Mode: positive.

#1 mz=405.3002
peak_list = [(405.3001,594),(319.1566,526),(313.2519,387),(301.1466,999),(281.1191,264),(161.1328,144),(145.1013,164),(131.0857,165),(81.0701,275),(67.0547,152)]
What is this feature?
Best ion formula, uncertain: C25H41O4+. Observed at 450 s.

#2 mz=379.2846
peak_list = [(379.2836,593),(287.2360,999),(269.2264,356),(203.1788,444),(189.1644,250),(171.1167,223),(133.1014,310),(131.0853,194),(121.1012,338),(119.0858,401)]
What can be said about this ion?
Ion C23H39O4+, likely [M+H]+ of C23H38O4; structure open. Class: Glycerolipids. Estimated probability 0.97. Observed at 443 s.
Peak formulas, by exact mass: m/z 119.0858 C9H11+; m/z 121.1012 C9H13+; m/z 131.0853 C10H11+; m/z 133.1014 C10H13+; m/z 171.1167 C13H15+; m/z 189.1644 C14H21+; m/z 203.1788 C15H23+; m/z 269.2264 C20H29+; m/z 287.2360 C20H31O+ (C3H8O3 lost); m/z 379.2836 C23H39O4+ (precursor)

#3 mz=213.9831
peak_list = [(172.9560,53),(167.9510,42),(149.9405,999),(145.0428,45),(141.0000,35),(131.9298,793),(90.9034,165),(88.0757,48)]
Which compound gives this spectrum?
Likely inorganic or metal-containing ion. Estimated probability 0.80. Observed at 469 s.

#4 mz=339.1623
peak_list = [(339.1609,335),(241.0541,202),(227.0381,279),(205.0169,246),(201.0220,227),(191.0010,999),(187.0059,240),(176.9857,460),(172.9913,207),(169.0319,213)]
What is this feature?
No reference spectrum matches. No formula scored well. Observed at 473 s.

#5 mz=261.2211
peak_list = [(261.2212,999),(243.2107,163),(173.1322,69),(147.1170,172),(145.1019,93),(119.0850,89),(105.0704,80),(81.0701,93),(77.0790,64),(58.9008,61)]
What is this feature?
Composition C18H29O+; not identified further. Estimated probability 1.00. Observed at 409 s.
Peak formulas, by exact mass: m/z 81.0701 C6H9+; m/z 105.0704 C8H9+; m/z 119.0850 C9H11+; m/z 145.1019 C11H13+; m/z 147.1170 C11H15+; m/z 173.1322 C13H17+ (C5H12O lost); m/z 243.2107 C18H27+ (H2O lost); m/z 261.2212 C18H29O+ (precursor)

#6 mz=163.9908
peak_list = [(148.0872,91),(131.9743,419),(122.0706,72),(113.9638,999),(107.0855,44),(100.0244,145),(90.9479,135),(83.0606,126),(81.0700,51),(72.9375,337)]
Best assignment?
Likely inorganic or metal-containing ion. Estimated probability 0.80. Observed at 446 s.

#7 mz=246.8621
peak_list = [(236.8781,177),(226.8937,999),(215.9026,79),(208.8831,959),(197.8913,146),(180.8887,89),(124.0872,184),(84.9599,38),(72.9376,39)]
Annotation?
Likely inorganic or metal-containing ion. Estimated probability 0.80. Observed at 718 s.

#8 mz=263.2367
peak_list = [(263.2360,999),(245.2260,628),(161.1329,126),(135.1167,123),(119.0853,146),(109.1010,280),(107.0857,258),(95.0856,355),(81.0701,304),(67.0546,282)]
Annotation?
Composition C18H31O+; not identified further. Class: Fatty Acyls. Estimated probability 1.00. Observed at 530 s.
Peak formulas, by exact mass: m/z 67.0546 C5H7+; m/z 81.0701 C6H9+; m/z 95.0856 C7H11+; m/z 107.0857 C8H11+; m/z 109.1010 C8H13+; m/z 119.0853 C9H11+; m/z 135.1167 C10H15+; m/z 161.1329 C12H17+; m/z 245.2260 C18H29+ (H2O lost); m/z 263.2360 C18H31O+ (precursor)

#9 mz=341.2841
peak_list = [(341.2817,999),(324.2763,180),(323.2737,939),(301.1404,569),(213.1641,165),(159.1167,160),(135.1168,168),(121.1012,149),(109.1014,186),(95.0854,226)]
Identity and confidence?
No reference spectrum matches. No formula scored well. Losses from the precursor: H2O to 323.2737. Small ions: 159.1167 C12H15+, 135.1168 C10H15+, 121.1012 C9H13+, 109.1014 C8H13+, 95.0854 C7H11+. Observed at 404 s.

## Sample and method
Organism or sample type: Rattus norvegicus
MS platform: Q Exactive
Preparation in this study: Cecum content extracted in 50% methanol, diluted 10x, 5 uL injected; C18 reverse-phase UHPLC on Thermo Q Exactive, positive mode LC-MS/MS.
Material: cecum
Extract: 50% MeOH
Method: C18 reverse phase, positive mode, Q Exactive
Setting: site MI
Study: CMI - SEED - Cecum Metabolomics
Tags: rat, cecum, SEED, CMI
